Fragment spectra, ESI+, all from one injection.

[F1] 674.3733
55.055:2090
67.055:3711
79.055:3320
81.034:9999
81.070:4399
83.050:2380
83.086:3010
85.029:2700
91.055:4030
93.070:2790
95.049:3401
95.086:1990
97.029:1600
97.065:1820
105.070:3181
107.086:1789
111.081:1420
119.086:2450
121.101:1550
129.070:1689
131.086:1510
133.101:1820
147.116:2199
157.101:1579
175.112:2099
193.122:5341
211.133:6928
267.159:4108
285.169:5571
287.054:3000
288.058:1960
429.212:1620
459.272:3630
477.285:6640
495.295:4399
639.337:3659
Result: Ion C33H56NO13+, likely [M+NH4]+ of C33H52O13; structure open. Confidence 0.89. Energy setting: 27.5.
Peak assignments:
639.337: C33H51O12+ (loss of H2O + NH3)
495.295: C27H43O8+
477.285: C27H41O7+
429.212: C21H33O9+
287.054: C15H11O6+
285.169: C15H25O5+
267.159: C15H23O4+
211.133: C12H19O3+
193.122: C12H17O2+
175.112: C12H15O+
157.101: C12H13+
147.116: C11H15+
133.101: C10H13+
131.086: C10H11+
129.070: C10H9+
121.101: C9H13+
119.086: C9H11+
111.081: C7H11O+
107.086: C8H11+
105.070: C8H9+
97.065: C6H9O+
97.029: C5H5O2+
95.086: C7H11+
95.049: C6H7O+
93.070: C7H9+
91.055: C7H7+
85.029: C4H5O2+
83.086: C6H11+
83.050: C5H7O+
81.070: C6H9+
81.034: C5H5O+
79.055: C6H7+
67.055: C5H7+
55.055: C4H7+

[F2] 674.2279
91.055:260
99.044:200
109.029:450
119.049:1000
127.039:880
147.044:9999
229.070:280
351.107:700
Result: Tentatively CC(=O)OCC1OC(CO)(OC2OC(COC(C)=O)C(OC(C)=O)C(OC(C)=O)C2O)C(OC(=O)C=Cc2ccc(O)cc2)C1O or a related isomer (C29H36O17, [M+NH4]+). Class: Carboxylic acids and derivatives. Confidence 0.53. Energy setting: 27.5.
Peak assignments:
351.107: C17H19O8+
147.044: C9H7O2+
127.039: C6H7O3+
119.049: C8H7O+
109.029: C6H5O2+

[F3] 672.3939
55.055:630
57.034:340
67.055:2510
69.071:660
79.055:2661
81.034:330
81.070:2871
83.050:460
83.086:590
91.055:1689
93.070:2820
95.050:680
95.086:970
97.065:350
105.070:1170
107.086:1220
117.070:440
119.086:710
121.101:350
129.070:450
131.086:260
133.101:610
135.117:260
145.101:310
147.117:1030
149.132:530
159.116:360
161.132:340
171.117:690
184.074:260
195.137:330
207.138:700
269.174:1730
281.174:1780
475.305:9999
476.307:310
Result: Ion C34H58NO12+, likely [M+NH4]+ of C34H54O12; structure open. Confidence 0.87. Energy setting: 27.5.
Peak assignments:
475.305: C28H43O6+
281.174: C16H25O4+
269.174: C15H25O4+
207.138: C13H19O2+
171.117: C13H15+
149.132: C11H17+
147.117: C11H15+
133.101: C10H13+
129.070: C10H9+
119.086: C9H11+
117.070: C9H9+
107.086: C8H11+
105.070: C8H9+
95.086: C7H11+
95.050: C6H7O+
93.070: C7H9+
91.055: C7H7+
83.086: C6H11+
83.050: C5H7O+
81.070: C6H9+
79.055: C6H7+
69.071: C5H9+
67.055: C5H7+
55.055: C4H7+

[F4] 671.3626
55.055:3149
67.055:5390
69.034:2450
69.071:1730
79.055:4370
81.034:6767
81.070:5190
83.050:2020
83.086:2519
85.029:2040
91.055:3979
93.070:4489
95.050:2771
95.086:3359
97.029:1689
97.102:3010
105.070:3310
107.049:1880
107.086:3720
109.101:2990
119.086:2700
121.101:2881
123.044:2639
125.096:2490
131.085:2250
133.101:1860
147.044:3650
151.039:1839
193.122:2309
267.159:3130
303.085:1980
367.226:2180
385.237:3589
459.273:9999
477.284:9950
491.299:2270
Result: Ion C34H55O13+, likely [M+H]+ of C34H54O13; structure open. Confidence 0.75. Energy setting: 27.5.
Peak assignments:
491.299: C28H43O7+
477.284: C27H41O7+
459.273: C27H39O6+
385.237: C24H33O4+
367.226: C24H31O3+
267.159: C15H23O4+
193.122: C12H17O2+
151.039: C8H7O3+
147.044: C9H7O2+
133.101: C10H13+
131.085: C10H11+
125.096: C8H13O+
123.044: C7H7O2+
121.101: C9H13+
119.086: C9H11+
109.101: C8H13+
107.086: C8H11+
107.049: C7H7O+
105.070: C8H9+
97.102: C7H13+
97.029: C5H5O2+
95.086: C7H11+
95.050: C6H7O+
93.070: C7H9+
91.055: C7H7+
85.029: C4H5O2+
83.086: C6H11+
83.050: C5H7O+
81.070: C6H9+
81.034: C5H5O+
79.055: C6H7+
69.071: C5H9+
69.034: C4H5O+
67.055: C5H7+
55.055: C4H7+

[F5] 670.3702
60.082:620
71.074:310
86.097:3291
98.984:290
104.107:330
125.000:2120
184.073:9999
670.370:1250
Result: Tentative formulas, best first: C34H57NO10P+ 0.52; C39H53NNaO7+ 0.12. Top candidate: [M+H]+ of C34H56NO10P. Assuming C34H57NO10P+: peaks explained: 184.073 C5H15NO4P+, 125.000 C2H6O4P+, 86.097 C5H12N+, 60.082 C3H10N+. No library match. Energy setting: 27.5.

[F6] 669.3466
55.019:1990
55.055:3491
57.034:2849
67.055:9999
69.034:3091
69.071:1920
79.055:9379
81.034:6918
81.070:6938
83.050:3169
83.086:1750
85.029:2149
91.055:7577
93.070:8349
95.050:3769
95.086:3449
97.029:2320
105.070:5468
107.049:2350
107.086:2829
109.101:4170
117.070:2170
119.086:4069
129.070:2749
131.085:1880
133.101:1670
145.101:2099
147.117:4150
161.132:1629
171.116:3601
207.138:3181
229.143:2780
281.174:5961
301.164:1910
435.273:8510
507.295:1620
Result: Tentative composition C34H53O13+. Confidence 0.81. Energy setting: 27.5.
Peak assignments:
507.295: C28H43O8+
435.273: C25H39O6+
301.164: C15H25O6+
281.174: C16H25O4+
207.138: C13H19O2+
171.116: C13H15+
161.132: C12H17+
147.117: C11H15+
145.101: C11H13+
133.101: C10H13+
131.085: C10H11+
129.070: C10H9+
119.086: C9H11+
117.070: C9H9+
109.101: C8H13+
107.086: C8H11+
107.049: C7H7O+
105.070: C8H9+
97.029: C5H5O2+
95.086: C7H11+
95.050: C6H7O+
93.070: C7H9+
91.055: C7H7+
85.029: C4H5O2+
83.086: C6H11+
83.050: C5H7O+
81.070: C6H9+
81.034: C5H5O+
79.055: C6H7+
69.071: C5H9+
69.034: C4H5O+
67.055: C5H7+
57.034: C3H5O+
55.055: C4H7+
55.019: C3H3O+

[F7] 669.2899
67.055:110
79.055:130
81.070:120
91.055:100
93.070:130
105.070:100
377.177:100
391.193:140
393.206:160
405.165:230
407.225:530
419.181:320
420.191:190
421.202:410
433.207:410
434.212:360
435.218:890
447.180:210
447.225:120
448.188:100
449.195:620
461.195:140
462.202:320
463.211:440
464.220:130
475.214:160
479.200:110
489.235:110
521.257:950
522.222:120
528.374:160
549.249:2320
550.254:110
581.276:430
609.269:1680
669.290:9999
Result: Tentative composition C37H41N4O8+. Confidence 0.70. Energy setting: 27.5.
Peak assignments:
669.290: precursor
609.269: C35H37N4O6+ (loss of C2H4O2)
581.276: C34H37N4O5+ (loss of C3H4O3)
522.222: C28H32N3O7+
489.235: C24H33N4O7+
479.200: C35H27O2+
475.214: C30H27N4O2+
462.202: C26H28N3O5+
449.195: C27H29O6+
448.188: C25H26N3O5+
447.225: C22H31N4O6+
434.212: C30H28NO2+
433.207: C21H29N4O6+
420.191: C24H26N3O4+
419.181: C21H27N2O7+
405.165: C20H25N2O7+
391.193: C26H23N4+
377.177: C25H21N4+
105.070: C8H9+
93.070: C7H9+
91.055: C7H7+
81.070: C6H9+
79.055: C6H7+
67.055: C5H7+

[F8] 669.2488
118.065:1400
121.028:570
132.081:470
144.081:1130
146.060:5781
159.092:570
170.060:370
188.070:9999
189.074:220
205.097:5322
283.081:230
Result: Fragments with one fitting formula: 159.092 C10H11N2+, 144.081 C10H10N+, 118.065 C8H8N+. Tentative formulas, best first: C30H41N2O15+ 0.22. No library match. Energy setting: 27.5.

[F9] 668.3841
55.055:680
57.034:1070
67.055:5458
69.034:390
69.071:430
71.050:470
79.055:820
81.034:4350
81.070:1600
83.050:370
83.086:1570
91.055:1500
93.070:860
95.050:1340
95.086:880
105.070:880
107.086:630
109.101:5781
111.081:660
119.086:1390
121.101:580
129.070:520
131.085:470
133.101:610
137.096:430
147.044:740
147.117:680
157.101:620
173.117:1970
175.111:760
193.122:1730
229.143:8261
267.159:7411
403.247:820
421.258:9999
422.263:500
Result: Ion C31H58NO14+, likely [M+NH4]+ of C31H54O14; structure open. Confidence 0.76. Energy setting: 27.5.
Peak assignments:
267.159: C15H23O4+
229.143: C12H21O4+
193.122: C12H17O2+
175.111: C12H15O+
173.117: C9H17O3+
157.101: C12H13+
147.117: C11H15+
147.044: C9H7O2+
137.096: C9H13O+
133.101: C10H13+
131.085: C10H11+
129.070: C10H9+
121.101: C9H13+
119.086: C9H11+
111.081: C7H11O+
109.101: C8H13+
107.086: C8H11+
105.070: C8H9+
95.086: C7H11+
95.050: C6H7O+
93.070: C7H9+
91.055: C7H7+
83.086: C6H11+
81.070: C6H9+
81.034: C5H5O+
79.055: C6H7+
71.050: C4H7O+
69.071: C5H9+
67.055: C5H7+
57.034: C3H5O+
55.055: C4H7+

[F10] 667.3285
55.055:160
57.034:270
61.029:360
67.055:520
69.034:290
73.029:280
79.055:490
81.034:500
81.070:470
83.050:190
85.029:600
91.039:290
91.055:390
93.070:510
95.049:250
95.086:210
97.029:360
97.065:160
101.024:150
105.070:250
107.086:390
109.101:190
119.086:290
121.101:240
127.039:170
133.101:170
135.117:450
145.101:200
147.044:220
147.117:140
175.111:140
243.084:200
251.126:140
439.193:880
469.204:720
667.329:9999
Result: Tentative composition C32H52NaO13+. Confidence 0.59. Energy setting: 27.5.
Peak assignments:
667.329: precursor
469.204: C21H34NaO10+
439.193: C20H32NaO9+
251.126: C12H20NaO4+
243.084: C9H16NaO6+
175.111: C12H15O+
147.117: C11H15+
147.044: C9H7O2+
145.101: C11H13+
135.117: C10H15+
133.101: C10H13+
127.039: C6H7O3+
121.101: C9H13+
119.086: C9H11+
109.101: C8H13+
107.086: C8H11+
105.070: C8H9+
101.024: C4H5O3+
97.065: C6H9O+
97.029: C5H5O2+
95.086: C7H11+
95.049: C6H7O+
93.070: C7H9+
91.055: C7H7+
91.039: C3H7O3+
85.029: C4H5O2+
83.050: C5H7O+
81.070: C6H9+
81.034: C5H5O+
79.055: C6H7+
73.029: C3H5O2+
69.034: C4H5O+
67.055: C5H7+
61.029: C2H5O2+
57.034: C3H5O+
55.055: C4H7+

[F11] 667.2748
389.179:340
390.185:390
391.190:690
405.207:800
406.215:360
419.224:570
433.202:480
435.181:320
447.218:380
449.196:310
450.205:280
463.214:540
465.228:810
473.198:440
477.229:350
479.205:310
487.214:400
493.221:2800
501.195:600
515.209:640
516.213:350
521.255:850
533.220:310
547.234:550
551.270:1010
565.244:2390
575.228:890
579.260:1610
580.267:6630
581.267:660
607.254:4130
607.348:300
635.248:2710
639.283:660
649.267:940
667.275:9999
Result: Ion C37H39N4O8+, likely [M+H]+ of C37H38N4O8; structure open. Class: Tetrapyrroles and derivatives. Confidence 0.80. Energy setting: 27.5.
Peak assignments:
667.275: precursor
649.267: C37H37N4O7+ (loss of H2O)
639.283: C36H39N4O7+ (loss of CO)
635.248: C36H35N4O7+ (loss of CH4O)
607.254: C35H35N4O6+ (loss of C2H4O2)
581.267: C35H37N2O6+ (loss of C2H2N2O2)
579.260: C34H35N4O5+ (loss of C3H4O3)
575.228: C34H31N4O5+ (loss of C3H8O3)
565.244: C33H33N4O5+
516.213: C29H30N3O6+
515.209: C32H27N4O3+
501.195: C36H25N2O+
487.214: C31H27N4O2+
419.224: C28H27N4+
391.190: C25H27O4+
390.185: C28H24NO+

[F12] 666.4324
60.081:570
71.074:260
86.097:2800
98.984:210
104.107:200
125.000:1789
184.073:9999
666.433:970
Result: Tentatively the lipid PC 25:1;O2 (C33H64NO10P, [M+H]+). Confidence 0.70. Energy setting: 27.5.
Peak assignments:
666.433: precursor
184.073: C5H15NO4P+
125.000: C2H6O4P+
86.097: C5H12N+
60.081: C3H10N+

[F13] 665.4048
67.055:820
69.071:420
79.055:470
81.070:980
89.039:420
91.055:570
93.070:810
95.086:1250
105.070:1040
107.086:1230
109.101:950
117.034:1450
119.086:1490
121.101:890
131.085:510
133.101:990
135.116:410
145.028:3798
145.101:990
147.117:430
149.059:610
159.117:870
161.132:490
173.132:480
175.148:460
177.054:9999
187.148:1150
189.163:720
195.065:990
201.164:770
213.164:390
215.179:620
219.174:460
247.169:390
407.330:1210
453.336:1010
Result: Ion C40H57O8+, likely [M+H]+ of C40H56O8; structure open. Class: Prenol lipids. Confidence 0.97. Energy setting: 27.5.
Peak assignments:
453.336: C30H45O3+
407.330: C29H43O+
219.174: C15H23O+
215.179: C16H23+
201.164: C15H21+
195.065: C10H11O4+
189.163: C14H21+
187.148: C14H19+
177.054: C10H9O3+
175.148: C13H19+
173.132: C13H17+
161.132: C12H17+
159.117: C12H15+
149.059: C9H9O2+
147.117: C11H15+
145.101: C11H13+
145.028: C9H5O2+
135.116: C10H15+
133.101: C10H13+
131.085: C10H11+
121.101: C9H13+
119.086: C9H11+
117.034: C8H5O+
109.101: C8H13+
107.086: C8H11+
105.070: C8H9+
95.086: C7H11+
93.070: C7H9+
91.055: C7H7+
89.039: C7H5+
81.070: C6H9+
79.055: C6H7+
69.071: C5H9+
67.055: C5H7+
Possible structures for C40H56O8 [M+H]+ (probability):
3-O-trans-Feruloyleuscaphic acid, COc1cc(C=CC(=O)OC2C(O)CC3(C)C(CCC4(C)C3CC=C3C5C(C(=O)O)(CCC(C)C5(C)O)CCC34C)C2(C)C)ccc1O: 14%
COc1cc(C=CC(=O)OCC2(C)C(O)C(O)CC3(C)C2CCC2(C)C3CC=C3C4CC(C)(C)CCC4(C(=O)O)CCC32C)ccc1O (in silico): 3%
other: 83%

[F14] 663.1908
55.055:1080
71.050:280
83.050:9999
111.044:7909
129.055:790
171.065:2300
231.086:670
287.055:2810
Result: Tentatively Crassirhizomoside A, CC(=O)OC1C(C)OC(Oc2c(-c3ccc(O)cc3)oc3cc(OC4OC(C)C(O)C(O)C4O)cc(O)c3c2=O)C(OC(C)=O)C1O or a related isomer (C31H34O16, [M+H]+). Class: Flavonoids. Confidence 0.53. Energy setting: 27.5.
Peak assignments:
287.055: C15H11O6+
231.086: C10H15O6+
171.065: C8H11O4+
129.055: C6H9O3+
111.044: C6H7O2+
83.050: C5H7O+
55.055: C4H7+
Possible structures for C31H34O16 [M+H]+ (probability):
Crassirhizomoside A, CC(=O)OC1C(C)OC(Oc2c(-c3ccc(O)cc3)oc3cc(OC4OC(C)C(O)C(O)C4O)cc(O)c3c2=O)C(OC(C)=O)C1O: 13%
Kaempferol 3-(2'',3''-diacetylrhamnoside)-7-rhamnoside, CC(=O)OC1C(Oc2c(-c3ccc(O)cc3)oc3cc(OC4OC(C)C(O)C(O)C4O)cc(O)c3c2=O)OC(C)C(O)C1OC(C)=O: 6%
other: 81%

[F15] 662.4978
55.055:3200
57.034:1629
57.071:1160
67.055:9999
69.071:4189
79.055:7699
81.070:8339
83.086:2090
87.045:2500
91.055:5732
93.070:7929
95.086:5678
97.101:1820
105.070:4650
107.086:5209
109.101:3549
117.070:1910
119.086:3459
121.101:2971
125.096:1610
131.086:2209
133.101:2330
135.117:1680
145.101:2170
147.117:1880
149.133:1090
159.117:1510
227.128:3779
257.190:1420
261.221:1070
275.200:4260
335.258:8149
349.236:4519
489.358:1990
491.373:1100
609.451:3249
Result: Tentative composition C39H68NO7+. Confidence 0.59. Energy setting: 27.5.
Peak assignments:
609.451: C39H61O5+ (loss of 2 H2O + NH3)
491.373: C30H51O5+
489.358: C30H49O5+
349.236: C21H33O4+
335.258: C21H35O3+
275.200: C18H27O2+
261.221: C18H29O+
257.190: C18H25O+
227.128: C12H19O4+
159.117: C12H15+
149.133: C11H17+
147.117: C11H15+
145.101: C11H13+
135.117: C10H15+
133.101: C10H13+
131.086: C10H11+
125.096: C8H13O+
121.101: C9H13+
119.086: C9H11+
117.070: C9H9+
109.101: C8H13+
107.086: C8H11+
105.070: C8H9+
97.101: C7H13+
95.086: C7H11+
93.070: C7H9+
91.055: C7H7+
87.045: C4H7O2+
83.086: C6H11+
81.070: C6H9+
79.055: C6H7+
69.071: C5H9+
67.055: C5H7+
57.071: C4H9+
57.034: C3H5O+
55.055: C4H7+
